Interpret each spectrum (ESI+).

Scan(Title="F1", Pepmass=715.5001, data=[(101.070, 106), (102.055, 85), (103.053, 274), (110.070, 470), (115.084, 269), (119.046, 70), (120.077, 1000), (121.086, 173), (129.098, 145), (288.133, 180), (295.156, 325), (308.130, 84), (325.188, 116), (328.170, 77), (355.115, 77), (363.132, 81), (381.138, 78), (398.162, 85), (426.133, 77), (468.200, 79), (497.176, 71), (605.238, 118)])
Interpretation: By mass alone: 102.055 C4H8NO2+, 101.070 C4H9N2O+. tR 487 s.

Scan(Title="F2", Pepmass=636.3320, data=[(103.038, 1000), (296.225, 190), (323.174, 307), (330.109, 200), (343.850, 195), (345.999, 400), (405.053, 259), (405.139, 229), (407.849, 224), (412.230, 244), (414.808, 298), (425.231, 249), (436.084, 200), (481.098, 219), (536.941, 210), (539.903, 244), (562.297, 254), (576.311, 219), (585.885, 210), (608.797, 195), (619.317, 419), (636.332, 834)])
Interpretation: Neutral losses: C2H4O2 to 576.311. By mass alone: 103.038 C4H7O3+. tR 502 s.

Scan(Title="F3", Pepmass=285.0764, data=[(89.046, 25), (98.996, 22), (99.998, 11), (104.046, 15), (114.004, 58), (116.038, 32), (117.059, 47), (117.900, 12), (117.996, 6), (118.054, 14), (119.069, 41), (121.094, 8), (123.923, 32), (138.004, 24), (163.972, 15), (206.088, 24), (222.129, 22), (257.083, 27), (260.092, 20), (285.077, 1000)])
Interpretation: Neutral losses: CO to 257.083. By mass alone: 119.069 C5H11O3+. tR 503 s.

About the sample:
Species: Homo sapiens
MS platform: micrOTOF-Q II
Preparation in this study: Venous blood extracted with acetonitrile-methanol (1:1); reverse phase C18 LC, electrospray positive mode on a micrOTOF-Q II.
Study design: Hospitalized patients with moderate or severe COVID-19 were enrolled in a randomized trial of chloroquine plus placebo versus chloroquine plus colchicine. Blood samples were profiled by LC-MS metabolomics to describe the clinical profile and systemic inflammation.
Sample metadata: clinical group: COVID-19 (SARS-CoV-2), hospitalized; method: reverse phase C18, ESI positive, micrOTOF-Q II; extract: acetonitrile-methanol (1:1); material: blood
Project: Randomized clinical trial for the treatment of moderate to severe cases of the disease caused by the new coronavirus-2019 with chloroquine and placebo versus chloroquine and colchicine
Tags: SARS-CoV-2, Covid-19, chloroquine, colchicine, CoronaMassKB
